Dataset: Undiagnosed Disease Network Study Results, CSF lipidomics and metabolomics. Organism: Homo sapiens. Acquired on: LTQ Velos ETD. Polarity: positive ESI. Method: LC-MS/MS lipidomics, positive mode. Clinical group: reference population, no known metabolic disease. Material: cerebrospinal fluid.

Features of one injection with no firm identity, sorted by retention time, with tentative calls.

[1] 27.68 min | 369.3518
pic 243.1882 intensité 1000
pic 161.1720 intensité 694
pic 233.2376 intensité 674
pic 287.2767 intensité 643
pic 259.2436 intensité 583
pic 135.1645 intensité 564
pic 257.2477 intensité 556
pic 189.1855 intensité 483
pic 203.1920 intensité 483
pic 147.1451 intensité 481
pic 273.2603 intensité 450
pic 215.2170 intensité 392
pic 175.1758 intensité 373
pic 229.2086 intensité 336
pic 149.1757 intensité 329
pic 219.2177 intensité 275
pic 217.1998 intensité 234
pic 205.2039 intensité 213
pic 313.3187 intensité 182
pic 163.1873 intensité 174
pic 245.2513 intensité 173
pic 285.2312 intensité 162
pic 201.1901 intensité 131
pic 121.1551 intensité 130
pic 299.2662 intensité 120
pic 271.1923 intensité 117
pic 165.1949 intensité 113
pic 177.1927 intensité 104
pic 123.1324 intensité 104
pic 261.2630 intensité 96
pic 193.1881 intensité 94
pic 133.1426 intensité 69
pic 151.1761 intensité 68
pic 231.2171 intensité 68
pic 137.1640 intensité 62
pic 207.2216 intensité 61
Best ion formula, uncertain: C27H45+. This scan alone may not settle the call. Much of the strong signal is not assigned to this ion.

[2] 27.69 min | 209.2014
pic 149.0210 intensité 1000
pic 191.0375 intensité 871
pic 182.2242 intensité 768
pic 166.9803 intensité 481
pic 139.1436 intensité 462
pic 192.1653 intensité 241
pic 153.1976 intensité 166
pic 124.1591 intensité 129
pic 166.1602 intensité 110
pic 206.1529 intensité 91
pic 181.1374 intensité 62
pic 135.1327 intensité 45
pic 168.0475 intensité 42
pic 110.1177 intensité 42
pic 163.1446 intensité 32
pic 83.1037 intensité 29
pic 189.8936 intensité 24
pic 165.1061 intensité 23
Best ion formula, uncertain: C13H25N2+. This scan alone may not settle the call. Much of the strong signal is not assigned to this ion.

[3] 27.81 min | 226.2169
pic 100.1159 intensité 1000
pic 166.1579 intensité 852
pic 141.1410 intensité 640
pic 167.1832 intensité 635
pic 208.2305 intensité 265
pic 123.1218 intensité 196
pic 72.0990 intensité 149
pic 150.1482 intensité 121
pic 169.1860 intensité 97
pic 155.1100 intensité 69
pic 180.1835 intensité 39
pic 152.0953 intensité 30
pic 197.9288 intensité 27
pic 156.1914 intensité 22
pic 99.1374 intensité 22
Best ion formula, uncertain: C14H28NO+. This scan alone may not settle the call. Much of the strong signal is not assigned to this ion.

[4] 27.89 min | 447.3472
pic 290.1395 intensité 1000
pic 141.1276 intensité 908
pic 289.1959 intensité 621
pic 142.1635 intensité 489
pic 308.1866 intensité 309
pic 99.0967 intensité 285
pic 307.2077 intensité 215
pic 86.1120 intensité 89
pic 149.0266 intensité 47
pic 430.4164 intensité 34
Best ion formula, uncertain: C28H47O4+. Much of the strong signal is not assigned to this ion.

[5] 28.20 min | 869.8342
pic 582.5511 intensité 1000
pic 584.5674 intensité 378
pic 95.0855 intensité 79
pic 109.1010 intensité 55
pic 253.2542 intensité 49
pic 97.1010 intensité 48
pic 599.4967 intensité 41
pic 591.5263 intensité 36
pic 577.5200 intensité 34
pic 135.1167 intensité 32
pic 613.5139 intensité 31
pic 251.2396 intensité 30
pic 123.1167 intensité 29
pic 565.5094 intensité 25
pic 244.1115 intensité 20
Low-mass fragments fit 109.1010 C8H13+, 95.0855 C7H11+. No formula scored well. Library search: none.

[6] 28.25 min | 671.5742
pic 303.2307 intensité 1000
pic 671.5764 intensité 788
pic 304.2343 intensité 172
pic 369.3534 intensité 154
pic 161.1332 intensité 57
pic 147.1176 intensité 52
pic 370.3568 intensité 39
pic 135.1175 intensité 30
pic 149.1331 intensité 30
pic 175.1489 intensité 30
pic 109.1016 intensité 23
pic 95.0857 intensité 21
A weak lead: CE 18:2, C45H76O2, [M+Na]+. Estimated probability 0.57.
Assigned peaks: 671.5764 precursor; 369.3534 C27H45+; 303.2307 C18H32NaO2+; 161.1332 C12H17+; 147.1176 C11H15+

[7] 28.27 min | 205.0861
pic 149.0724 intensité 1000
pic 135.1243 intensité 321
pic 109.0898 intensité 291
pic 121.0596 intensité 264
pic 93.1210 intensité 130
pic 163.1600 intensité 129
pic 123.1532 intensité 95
Composition C12H13O3+; not identified further. This scan alone may not settle the call. Much of the strong signal is not assigned to this ion.

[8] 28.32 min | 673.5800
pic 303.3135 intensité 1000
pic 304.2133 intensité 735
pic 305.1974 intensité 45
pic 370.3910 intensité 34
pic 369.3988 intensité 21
Best ion formula, uncertain: C45H76NaO2+. The selected precursor is its M+2 isotope peak.

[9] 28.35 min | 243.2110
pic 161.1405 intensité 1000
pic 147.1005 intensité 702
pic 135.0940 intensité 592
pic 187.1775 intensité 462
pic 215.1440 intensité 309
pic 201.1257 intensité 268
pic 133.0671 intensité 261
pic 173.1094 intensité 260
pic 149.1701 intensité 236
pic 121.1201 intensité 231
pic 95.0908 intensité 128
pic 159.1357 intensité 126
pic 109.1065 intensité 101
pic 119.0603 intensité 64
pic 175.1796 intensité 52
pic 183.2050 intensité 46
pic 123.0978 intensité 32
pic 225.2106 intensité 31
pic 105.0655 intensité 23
Composition C18H27+; not identified further. This scan alone may not settle the call. Much of the strong signal is not assigned to this ion.

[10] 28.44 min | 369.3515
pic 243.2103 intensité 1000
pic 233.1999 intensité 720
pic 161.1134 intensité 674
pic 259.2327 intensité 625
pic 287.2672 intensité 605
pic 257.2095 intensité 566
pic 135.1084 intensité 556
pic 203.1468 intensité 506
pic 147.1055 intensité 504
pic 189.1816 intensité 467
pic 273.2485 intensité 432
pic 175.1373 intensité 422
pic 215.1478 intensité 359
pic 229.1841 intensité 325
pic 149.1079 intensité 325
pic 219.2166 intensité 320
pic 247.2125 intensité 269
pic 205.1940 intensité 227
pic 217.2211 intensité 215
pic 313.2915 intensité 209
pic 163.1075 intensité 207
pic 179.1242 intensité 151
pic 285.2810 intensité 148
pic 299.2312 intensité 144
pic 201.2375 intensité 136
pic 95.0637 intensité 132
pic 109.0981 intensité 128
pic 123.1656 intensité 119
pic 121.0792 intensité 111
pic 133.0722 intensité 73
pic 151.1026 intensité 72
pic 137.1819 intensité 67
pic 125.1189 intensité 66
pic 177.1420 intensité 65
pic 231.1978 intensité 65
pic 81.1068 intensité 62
Best ion formula, uncertain: C27H45+. This scan alone may not settle the call. Much of the strong signal is not assigned to this ion.

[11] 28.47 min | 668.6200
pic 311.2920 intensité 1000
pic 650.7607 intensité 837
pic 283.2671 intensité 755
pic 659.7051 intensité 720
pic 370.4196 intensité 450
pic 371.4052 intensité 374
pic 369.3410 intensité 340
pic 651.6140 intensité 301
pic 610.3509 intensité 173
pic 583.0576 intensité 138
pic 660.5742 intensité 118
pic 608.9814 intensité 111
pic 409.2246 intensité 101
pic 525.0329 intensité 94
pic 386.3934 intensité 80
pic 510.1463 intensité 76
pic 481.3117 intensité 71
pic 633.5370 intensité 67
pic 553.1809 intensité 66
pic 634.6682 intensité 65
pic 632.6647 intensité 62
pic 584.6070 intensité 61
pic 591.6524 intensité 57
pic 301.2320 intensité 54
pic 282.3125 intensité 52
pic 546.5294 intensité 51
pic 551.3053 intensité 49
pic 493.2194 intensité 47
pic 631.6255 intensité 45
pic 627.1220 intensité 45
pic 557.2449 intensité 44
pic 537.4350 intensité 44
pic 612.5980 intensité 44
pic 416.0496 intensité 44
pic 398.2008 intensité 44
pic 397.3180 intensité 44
Best ion formula, uncertain: C41H82NO5+.

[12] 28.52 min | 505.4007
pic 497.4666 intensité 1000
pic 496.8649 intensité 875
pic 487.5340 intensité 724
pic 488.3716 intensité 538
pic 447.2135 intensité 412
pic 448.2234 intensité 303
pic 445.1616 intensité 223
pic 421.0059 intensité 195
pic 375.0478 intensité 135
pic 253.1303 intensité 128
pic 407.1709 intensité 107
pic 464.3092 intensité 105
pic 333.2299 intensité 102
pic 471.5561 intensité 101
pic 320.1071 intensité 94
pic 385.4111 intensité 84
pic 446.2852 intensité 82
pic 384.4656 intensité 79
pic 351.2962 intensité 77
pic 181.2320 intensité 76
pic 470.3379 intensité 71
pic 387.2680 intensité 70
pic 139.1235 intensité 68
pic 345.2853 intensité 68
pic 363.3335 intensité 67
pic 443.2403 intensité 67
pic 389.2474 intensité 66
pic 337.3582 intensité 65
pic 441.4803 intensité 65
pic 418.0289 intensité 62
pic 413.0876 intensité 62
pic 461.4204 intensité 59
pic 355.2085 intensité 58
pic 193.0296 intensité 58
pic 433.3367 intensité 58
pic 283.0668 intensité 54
Best ion formula, uncertain: C30H53N2O4+. This scan alone may not settle the call. Much of the strong signal is not assigned to this ion.

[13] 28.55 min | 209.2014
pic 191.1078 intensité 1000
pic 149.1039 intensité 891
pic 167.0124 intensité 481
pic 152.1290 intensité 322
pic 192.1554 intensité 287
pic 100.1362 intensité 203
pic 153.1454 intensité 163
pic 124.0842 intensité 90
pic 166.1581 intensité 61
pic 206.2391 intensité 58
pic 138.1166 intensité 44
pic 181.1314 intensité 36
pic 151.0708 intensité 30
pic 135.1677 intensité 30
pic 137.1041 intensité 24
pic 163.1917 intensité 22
Composition C13H25N2+; not identified further. This scan alone may not settle the call. Much of the strong signal is not assigned to this ion.

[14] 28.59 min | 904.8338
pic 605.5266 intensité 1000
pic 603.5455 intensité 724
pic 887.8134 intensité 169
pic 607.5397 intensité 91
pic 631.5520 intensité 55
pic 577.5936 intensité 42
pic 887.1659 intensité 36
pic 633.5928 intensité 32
Composition C57H110NO6+; not identified further. This scan alone may not settle the call. Much of the strong signal is not assigned to this ion.

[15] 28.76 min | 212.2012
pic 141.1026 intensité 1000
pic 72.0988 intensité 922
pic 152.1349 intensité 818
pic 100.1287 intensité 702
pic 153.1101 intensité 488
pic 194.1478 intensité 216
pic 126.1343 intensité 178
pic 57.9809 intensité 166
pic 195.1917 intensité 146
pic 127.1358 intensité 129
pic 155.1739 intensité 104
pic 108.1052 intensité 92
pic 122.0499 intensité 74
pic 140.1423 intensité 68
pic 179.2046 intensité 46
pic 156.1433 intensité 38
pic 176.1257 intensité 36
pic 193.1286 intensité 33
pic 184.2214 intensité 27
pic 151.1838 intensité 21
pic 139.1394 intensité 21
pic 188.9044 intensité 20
Best ion formula, uncertain: C13H26NO+. Much of the strong signal is not assigned to this ion.

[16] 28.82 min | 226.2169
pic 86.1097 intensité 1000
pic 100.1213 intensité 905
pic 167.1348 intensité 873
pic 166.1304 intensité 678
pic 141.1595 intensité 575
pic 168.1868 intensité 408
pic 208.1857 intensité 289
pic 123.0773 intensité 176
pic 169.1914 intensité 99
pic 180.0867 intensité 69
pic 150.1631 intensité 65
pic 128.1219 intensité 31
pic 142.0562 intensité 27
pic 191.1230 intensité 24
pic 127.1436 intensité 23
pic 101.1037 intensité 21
Best ion formula, uncertain: C14H28NO+. Much of the strong signal is not assigned to this ion.
